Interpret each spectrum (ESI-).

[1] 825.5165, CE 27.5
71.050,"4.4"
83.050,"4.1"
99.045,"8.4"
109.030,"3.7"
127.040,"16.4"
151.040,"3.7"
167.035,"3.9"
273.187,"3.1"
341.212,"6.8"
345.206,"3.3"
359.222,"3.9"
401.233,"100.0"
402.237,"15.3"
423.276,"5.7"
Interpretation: Low-mass fragments fit 127.040 C6H7O3-, 99.045 C5H7O2-. No formula scored well. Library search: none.

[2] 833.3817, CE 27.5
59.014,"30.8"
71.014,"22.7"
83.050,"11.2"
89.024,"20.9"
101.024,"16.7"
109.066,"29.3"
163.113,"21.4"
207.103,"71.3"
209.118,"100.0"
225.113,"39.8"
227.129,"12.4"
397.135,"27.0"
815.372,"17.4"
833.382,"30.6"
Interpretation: Ion formula probably C39H61O19-.
Fragment ions: 833.382 C39H61O19- (precursor); 815.372 C39H59O18- (loss of H2O); 397.135 C15H25O12-; 227.129 C12H19O4-; 225.113 C12H17O4-; 209.118 C12H17O3-; 207.103 C12H15O3-; 163.113 C11H15O-; 109.066 C7H9O-; 101.024 C4H5O3-; 89.024 C3H5O3-; 83.050 C5H7O-; 71.014 C3H3O2-; 59.014 C2H3O2-

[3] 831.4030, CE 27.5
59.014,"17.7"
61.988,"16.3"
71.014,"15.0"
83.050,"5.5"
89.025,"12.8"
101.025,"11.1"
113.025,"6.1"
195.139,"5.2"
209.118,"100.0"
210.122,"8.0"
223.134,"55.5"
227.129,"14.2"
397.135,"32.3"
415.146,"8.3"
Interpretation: Low-mass fragments fit 113.025 C5H5O3-, 101.025 C4H5O3-, 89.025 C3H5O3-, 83.050 C5H7O-, 71.014 C3H3O2-, 59.014 C2H3O2-. No formula scored well. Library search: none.

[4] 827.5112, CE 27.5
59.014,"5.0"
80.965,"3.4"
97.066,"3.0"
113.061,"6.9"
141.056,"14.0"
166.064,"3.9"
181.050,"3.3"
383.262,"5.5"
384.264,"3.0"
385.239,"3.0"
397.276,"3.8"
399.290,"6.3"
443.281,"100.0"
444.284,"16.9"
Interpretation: Low-mass fragments fit 141.056 C7H9O3-, 113.061 C6H9O2-. No formula scored well. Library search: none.

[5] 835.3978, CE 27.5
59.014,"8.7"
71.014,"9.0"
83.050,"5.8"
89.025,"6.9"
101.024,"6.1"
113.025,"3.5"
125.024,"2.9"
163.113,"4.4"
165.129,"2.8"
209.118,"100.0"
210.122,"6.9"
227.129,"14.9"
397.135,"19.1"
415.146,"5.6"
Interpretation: Low-mass fragments fit 101.024 C4H5O3-, 89.025 C3H5O3-, 83.050 C5H7O-, 71.014 C3H3O2-, 59.014 C2H3O2-. No formula scored well. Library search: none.

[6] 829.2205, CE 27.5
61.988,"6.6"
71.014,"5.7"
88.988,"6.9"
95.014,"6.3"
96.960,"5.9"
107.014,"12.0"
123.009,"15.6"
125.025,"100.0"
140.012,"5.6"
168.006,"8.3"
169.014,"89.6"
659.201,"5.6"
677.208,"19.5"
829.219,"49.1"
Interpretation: Ion formula probably C39H41O20-.
Fragment ions: 829.219 C39H41O20- (precursor); 677.208 C32H37O16-; 659.201 C32H35O15-; 169.014 C7H5O5-; 125.025 C6H5O3-; 95.014 C5H3O2-; 88.988 C2HO4-; 71.014 C3H3O2-

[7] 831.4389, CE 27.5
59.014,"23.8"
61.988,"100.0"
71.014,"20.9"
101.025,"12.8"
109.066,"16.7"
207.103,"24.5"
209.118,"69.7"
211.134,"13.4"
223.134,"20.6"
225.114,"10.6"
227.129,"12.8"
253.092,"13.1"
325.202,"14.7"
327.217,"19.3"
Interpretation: Low-mass fragments fit 109.066 C7H9O-, 101.025 C4H5O3-, 71.014 C3H3O2-, 59.014 C2H3O2-. No formula scored well. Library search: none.

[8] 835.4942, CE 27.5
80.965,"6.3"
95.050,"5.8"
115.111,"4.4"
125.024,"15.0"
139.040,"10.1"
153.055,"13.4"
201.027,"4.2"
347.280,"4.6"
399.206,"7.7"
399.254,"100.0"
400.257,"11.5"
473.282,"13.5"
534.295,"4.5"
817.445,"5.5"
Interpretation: Low-mass fragments fit 139.040 C7H7O3-, 95.050 C6H7O-. No formula scored well. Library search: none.

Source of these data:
Study organism: Syzygium hancei
Acquired on: Q Exactive
Title: Reference metabolome of Syzygium hancei, several tissues, redundant spectra removed
